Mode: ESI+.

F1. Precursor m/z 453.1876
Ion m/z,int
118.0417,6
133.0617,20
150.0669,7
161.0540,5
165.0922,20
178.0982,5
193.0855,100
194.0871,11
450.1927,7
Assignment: Tentatively C=CCc1cc(OC)c(OC(C)C(OC(C)=O)c2ccc(OC)c(OC)c2)c(OC)c1 (C24H30O7, [M+Na]+). (p = 0.53). Retention 417 s.
Chance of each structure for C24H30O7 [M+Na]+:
  C=CCc1cc(OC)c(OC(C)C(OC(C)=O)c2ccc(OC)c(OC)c2)c(OC)c1 (0.53)
  C=CCc1ccc(OC)c(OC(C)C(OC(C)=O)c2ccc(OC)c(OC)c2)c1OC (0.10)
  none of these (0.37)

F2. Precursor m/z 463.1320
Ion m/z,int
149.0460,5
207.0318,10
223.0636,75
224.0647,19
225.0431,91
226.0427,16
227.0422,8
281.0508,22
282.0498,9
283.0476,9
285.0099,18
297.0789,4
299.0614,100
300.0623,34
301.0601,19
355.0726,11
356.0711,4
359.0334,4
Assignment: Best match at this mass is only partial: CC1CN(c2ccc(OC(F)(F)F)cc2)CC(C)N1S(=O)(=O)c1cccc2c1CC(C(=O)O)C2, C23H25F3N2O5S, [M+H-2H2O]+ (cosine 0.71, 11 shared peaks). Retention 498 s.

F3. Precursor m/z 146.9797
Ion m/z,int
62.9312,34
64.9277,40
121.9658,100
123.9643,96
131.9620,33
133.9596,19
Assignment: Likely inorganic or metal-containing ion. (p = 0.80). Retention 572 s.

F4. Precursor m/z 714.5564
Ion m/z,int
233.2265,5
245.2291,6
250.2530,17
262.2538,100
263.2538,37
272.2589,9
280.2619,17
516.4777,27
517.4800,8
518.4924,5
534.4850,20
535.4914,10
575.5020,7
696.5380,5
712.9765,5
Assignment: Assigned ions: 534.4850 C34H64NO3+, 516.4777 C34H62NO2+, 280.2619 C18H34NO+, 250.2530 C17H32N+. Composition C40H76NO9+; not identified further. Retention 596 s.

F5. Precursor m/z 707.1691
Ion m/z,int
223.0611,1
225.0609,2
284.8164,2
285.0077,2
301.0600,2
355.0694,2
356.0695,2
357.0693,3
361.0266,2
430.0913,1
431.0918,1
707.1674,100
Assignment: Likely siloxane background ion. A better scan would help confirm this. (p = 0.93). Retention 602 s.

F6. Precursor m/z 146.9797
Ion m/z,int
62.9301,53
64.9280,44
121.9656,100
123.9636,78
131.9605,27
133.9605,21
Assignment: Likely inorganic or metal-containing ion. (p = 0.80). Retention 603 s.

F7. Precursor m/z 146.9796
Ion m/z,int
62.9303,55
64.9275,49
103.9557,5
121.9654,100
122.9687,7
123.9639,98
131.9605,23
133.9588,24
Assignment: Likely inorganic or metal-containing ion. (p = 0.80). Retention 634 s.

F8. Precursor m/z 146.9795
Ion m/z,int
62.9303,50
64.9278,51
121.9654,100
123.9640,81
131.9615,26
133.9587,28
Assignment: Likely inorganic or metal-containing ion. (p = 0.80). Retention 667 s.

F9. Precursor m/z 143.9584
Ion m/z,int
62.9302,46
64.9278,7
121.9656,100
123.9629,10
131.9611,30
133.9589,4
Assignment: Likely inorganic or metal-containing ion. (p = 0.80). Retention 674 s.

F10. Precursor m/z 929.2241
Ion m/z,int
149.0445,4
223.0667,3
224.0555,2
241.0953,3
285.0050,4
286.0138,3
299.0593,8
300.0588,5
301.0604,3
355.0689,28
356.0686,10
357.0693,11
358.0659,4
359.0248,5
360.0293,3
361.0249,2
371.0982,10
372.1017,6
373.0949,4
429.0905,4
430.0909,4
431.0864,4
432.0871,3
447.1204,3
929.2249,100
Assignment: Likely siloxane background ion. (p = 0.95). Retention 685 s.

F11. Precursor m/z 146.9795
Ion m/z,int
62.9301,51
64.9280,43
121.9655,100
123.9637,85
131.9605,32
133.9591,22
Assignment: Likely inorganic or metal-containing ion. (p = 0.80). Retention 697 s.

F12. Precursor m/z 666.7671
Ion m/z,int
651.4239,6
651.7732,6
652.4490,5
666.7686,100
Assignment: Likely inorganic or metal-containing ion. A better scan would help confirm this. (p = 0.66). Retention 699 s.

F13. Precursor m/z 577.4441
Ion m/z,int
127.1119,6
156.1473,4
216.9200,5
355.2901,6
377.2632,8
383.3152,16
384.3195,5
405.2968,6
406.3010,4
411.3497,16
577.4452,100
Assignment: Composition C33H62NaO6+; not identified further. A better scan would help confirm this. Retention 702 s.

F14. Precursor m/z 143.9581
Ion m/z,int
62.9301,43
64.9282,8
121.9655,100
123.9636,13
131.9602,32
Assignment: Likely inorganic or metal-containing ion. (p = 0.80). Retention 704 s.

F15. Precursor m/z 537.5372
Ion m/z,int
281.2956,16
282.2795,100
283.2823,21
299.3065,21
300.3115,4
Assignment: Peaks explained: 282.2795 C18H36NO+, 281.2956 C18H37N2+. Tentatively N-[2-(hexadecanoylamino)ethyl]hexadecanamide, CCCCCCCCCCCCCCCC(=O)NCCNC(=O)CCCCCCCCCCCCCCC or a related isomer (C34H68N2O2, [M+H]+). (p = 0.68). Retention 718 s.
Chance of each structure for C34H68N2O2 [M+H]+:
  N-[2-(hexadecanoylamino)ethyl]hexadecanamide, CCCCCCCCCCCCCCCC(=O)NCCNC(=O)CCCCCCCCCCCCCCC (0.68)
  none of these (0.32)

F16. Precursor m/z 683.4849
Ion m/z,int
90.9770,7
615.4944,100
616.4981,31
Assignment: Ranked ion formulas (unconfirmed): C39H72O5PS+ (score 0.09, explains 91%). Retention 726 s.

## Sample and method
Source given for the study: food metagenome
Instrument: maXis
Preparation in this study: Ethanol extraction of food and beverage samples; C18 reversed-phase UHPLC; Bruker maXis Impact Q-TOF; positive polarity LC-MS/MS with ramped collision energies.
Study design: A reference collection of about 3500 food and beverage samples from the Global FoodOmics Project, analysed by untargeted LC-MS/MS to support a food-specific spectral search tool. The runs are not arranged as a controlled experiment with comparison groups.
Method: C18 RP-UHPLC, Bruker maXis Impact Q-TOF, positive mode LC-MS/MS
Material: food and beverage
Extract: ethanol
Dataset: Global Foodomics dataset 3500
MassIVE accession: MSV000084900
